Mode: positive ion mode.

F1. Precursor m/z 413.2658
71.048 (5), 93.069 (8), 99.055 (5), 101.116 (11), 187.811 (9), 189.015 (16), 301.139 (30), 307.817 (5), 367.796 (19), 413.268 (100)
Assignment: C24H38NaO4+; most likely C24H38O4 as [M+Na]+. No structure assigned.

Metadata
Species: Homo sapiens
Acquired on: 6545 Q-TOF LC/MS
Study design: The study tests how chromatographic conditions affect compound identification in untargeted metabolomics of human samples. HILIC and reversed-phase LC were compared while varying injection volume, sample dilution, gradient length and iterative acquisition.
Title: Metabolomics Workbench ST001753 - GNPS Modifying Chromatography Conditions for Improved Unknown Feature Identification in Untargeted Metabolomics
Keywords: GNPS
